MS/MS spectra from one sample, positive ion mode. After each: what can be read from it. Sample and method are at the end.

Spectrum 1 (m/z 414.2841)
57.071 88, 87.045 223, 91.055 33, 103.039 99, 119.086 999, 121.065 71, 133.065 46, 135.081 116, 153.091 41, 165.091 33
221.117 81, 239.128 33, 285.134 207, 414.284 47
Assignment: Tentative formulas, best first: C22H40NO6+ (97% of fragment height). Assuming C22H40NO6+: fragments: 285.134 C14H21O6+, 221.117 C13H17O3+, 153.091 C9H13O2+, 135.081 C9H11O+, 133.065 C9H9O+, 121.065 C8H9O+, 119.086 C9H11+, 103.039 C4H7O3+, 87.045 C4H7O2+, 57.071 C4H9+. It comes off at 2.8 min.

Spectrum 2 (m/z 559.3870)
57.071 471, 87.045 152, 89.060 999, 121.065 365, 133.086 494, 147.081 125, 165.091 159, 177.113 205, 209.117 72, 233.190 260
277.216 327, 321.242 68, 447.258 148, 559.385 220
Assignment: Tentatively Anapoe-X-114, CC(C)(C)CC(C)(C)c1ccc(OCCOCCOCCOCCOCCOCCOCCOCCO)cc1 (C30H54O9, [M+H]+). Class: Benzene and substituted derivatives. (p = 0.70). It comes off at 2.8 min.
Structure candidates for C30H54O9 [M+H]+, most likely first: Anapoe-X-114, CC(C)(C)CC(C)(C)c1ccc(OCCOCCOCCOCCOCCOCCOCCOCCO)cc1 0.70; something else 0.30
Assigned peaks: 559.385 C30H55O9+ precursor; 447.258 C22H39O9+; 321.242 C20H33O3+; 277.216 C18H29O2+; 233.190 C16H25O+; 209.117 C12H17O3+; 177.113 C8H17O4+; 165.091 C10H13O2+; 147.081 C10H11O+; 133.086 C6H13O3+; 121.065 C8H9O+; 89.060 C4H9O2+; 87.045 C4H7O2+; 57.071 C4H9+

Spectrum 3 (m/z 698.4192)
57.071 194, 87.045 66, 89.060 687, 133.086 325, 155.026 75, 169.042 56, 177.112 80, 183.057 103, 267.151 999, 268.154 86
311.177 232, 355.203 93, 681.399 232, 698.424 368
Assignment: Neutral losses: NH3 to 681.399. Fragments with one fitting formula: 89.060 C4H9O2+, 87.045 C4H7O2+, 57.071 C4H9+. It comes off at 2.8 min.

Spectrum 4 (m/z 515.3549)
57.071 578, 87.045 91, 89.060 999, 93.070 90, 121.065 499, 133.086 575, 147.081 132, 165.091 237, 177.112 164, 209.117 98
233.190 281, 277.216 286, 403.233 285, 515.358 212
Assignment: Likely CC(C)(C)CC(C)(C)c1ccc(OCCOCCOCCOCCOCCOCCOCCO)cc1 (C28H50O8, [M+H]+). Class: Benzene and substituted derivatives. (p = 0.71). It comes off at 2.8 min.
Structure candidates for C28H50O8 [M+H]+, most likely first: CC(C)(C)CC(C)(C)c1ccc(OCCOCCOCCOCCOCCOCCOCCO)cc1 0.71; something else 0.29
Assigned peaks: 515.358 C28H51O8+ precursor; 403.233 C20H35O8+ (*c1ccc(OCCOCCOCCOCCOCCOCCOCCO)cc1); 277.216 C18H29O2+ (*CCOCCOc1ccc(C(C)(C)CC(C)(C)C)cc1); 233.190 C16H25O+ (*CCOc1ccc(C(C)(C)CC(C)(C)C)cc1); 209.117 C12H17O3+; 165.091 C10H13O2+; 147.081 C10H11O+; 121.065 C8H9O+; 93.070 C7H9+; 87.045 C4H7O2+; 57.071 C4H9+ (*C(C)(C)C)

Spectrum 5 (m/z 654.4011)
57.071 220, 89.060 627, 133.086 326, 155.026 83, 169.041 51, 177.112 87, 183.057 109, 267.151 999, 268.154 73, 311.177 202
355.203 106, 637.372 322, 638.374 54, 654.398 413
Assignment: Fragments with one fitting formula: 89.060 C4H9O2+, 57.071 C4H9+. It comes off at 2.9 min.

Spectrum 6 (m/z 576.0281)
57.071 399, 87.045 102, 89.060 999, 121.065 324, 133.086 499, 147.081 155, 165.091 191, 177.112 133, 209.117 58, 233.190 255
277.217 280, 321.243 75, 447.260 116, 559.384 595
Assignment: Fragments with one fitting formula: 89.060 C4H9O2+, 87.045 C4H7O2+, 57.071 C4H9+. It comes off at 2.9 min.

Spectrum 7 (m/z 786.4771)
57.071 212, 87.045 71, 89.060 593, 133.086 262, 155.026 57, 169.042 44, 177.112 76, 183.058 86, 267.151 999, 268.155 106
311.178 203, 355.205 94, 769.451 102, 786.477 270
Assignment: Neutral losses: NH3 to 769.451. Fragments with one fitting formula: 89.060 C4H9O2+, 87.045 C4H7O2+, 57.071 C4H9+. It comes off at 2.9 min.

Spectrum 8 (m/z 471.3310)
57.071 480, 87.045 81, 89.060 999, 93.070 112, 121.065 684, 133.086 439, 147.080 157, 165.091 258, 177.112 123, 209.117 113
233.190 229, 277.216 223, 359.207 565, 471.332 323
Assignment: Likely CC(C)(C)CC(C)(C)c1ccc(OCCOCCOCCOCCOCCOCCO)cc1 (C26H46O7, [M+H]+). Class: Benzene and substituted derivatives. (p = 0.71). It comes off at 2.9 min.
Structure candidates for C26H46O7 [M+H]+, most likely first: CC(C)(C)CC(C)(C)c1ccc(OCCOCCOCCOCCOCCOCCO)cc1 0.71; something else 0.29
Assigned peaks: 471.332 C26H47O7+ precursor; 359.207 C18H31O7+ (*c1ccc(OCCOCCOCCOCCOCCOCCO)cc1); 277.216 C18H29O2+ (*CCOCCOc1ccc(C(C)(C)CC(C)(C)C)cc1); 233.190 C16H25O+ (*CCOc1ccc(C(C)(C)CC(C)(C)C)cc1); 209.117 C12H17O3+; 165.091 C10H13O2+; 147.080 C10H11O+; 121.065 C8H9O+; 93.070 C7H9+; 87.045 C4H7O2+; 57.071 C4H9+ (*C(C)(C)C)

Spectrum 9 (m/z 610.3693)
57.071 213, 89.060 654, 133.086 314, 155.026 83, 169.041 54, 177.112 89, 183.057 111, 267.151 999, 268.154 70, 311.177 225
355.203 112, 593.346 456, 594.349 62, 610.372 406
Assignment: Tentative formulas, best first: C29H57NO10P+ (94% of fragment height); C31H52N3O9+ (98% of fragment height). Neutral losses: NH3 to 593.346. Fragments with one fitting formula: 89.060 C4H9O2+, 57.071 C4H9+. It comes off at 2.9 min.

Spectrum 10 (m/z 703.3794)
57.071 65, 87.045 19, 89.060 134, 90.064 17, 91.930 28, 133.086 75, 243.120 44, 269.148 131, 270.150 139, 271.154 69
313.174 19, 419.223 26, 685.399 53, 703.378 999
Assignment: Fragments with one fitting formula: 89.060 C4H9O2+, 87.045 C4H7O2+, 57.071 C4H9+. It comes off at 2.9 min.

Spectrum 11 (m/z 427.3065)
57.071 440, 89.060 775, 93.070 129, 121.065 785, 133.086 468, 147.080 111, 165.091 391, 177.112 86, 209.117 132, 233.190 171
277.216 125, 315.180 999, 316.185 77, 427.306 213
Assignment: Tentatively CC(C)(C)CC(C)(C)c1ccc(OCCOCCOCCOCCOCCO)cc1 (C24H42O6, [M+H]+). Class: Benzene and substituted derivatives. (p = 0.70). It comes off at 2.9 min.
Structure candidates for C24H42O6 [M+H]+, most likely first: CC(C)(C)CC(C)(C)c1ccc(OCCOCCOCCOCCOCCO)cc1 0.70; something else 0.30
Assigned peaks: 427.306 C24H43O6+ precursor; 315.180 C16H27O6+; 277.216 C18H29O2+; 233.190 C16H25O+; 209.117 C12H17O3+; 165.091 C10H13O2+; 147.080 C10H11O+; 121.065 C8H9O+; 93.070 C7H9+; 57.071 C4H9+

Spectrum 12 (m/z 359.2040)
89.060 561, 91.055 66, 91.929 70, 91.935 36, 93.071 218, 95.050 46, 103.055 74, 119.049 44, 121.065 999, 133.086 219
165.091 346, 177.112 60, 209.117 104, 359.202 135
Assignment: Tentatively OCCOCCOCCOCCOCCOCCOc1ccccc1 (C18H30O7, [M+H]+). Class: Phenol ethers. (p = 0.67). It comes off at 2.9 min.
Structure candidates for C18H30O7 [M+H]+, most likely first: OCCOCCOCCOCCOCCOCCOc1ccccc1 0.67; something else 0.33
Assigned peaks: 209.117 C12H17O3+; 177.112 C8H17O4+; 165.091 C10H13O2+; 133.086 C6H13O3+; 121.065 C8H9O+; 119.049 C8H7O+; 103.055 C8H7+; 95.050 C6H7O+; 93.071 C7H9+; 91.055 C7H7+; 89.060 C4H9O2+

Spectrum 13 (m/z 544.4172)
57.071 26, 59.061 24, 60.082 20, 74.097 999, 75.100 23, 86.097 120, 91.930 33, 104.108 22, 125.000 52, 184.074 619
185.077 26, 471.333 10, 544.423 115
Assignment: Fragments with one fitting formula: 86.097 C5H12N+, 74.097 C4H12N+. It comes off at 2.9 min.

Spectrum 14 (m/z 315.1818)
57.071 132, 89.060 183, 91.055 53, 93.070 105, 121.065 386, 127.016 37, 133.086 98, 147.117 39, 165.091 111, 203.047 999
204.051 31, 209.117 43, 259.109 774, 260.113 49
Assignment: The ion is C16H27O6+. May be an in-source fragment. Much of the strong signal is not assigned to this ion. It comes off at 3.0 min.

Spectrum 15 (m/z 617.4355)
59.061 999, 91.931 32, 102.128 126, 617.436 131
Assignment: Tentative composition C32H61N2O9+. Another ion of the same compound would help confirm this. (p = 0.57). It comes off at 3.0 min.
Assigned peaks: 617.436 C32H61N2O9+ precursor; 102.128 C6H16N+; 59.061 C2H7N2+

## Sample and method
Sample origin: Homo sapiens
Acquired on: Q-Exactive
Preparation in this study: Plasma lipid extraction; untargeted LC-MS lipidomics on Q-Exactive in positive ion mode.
Material: plasma
Clinical group: early-stage lung cancer
Method: positive mode LC-MS, Q-Exactive
Project: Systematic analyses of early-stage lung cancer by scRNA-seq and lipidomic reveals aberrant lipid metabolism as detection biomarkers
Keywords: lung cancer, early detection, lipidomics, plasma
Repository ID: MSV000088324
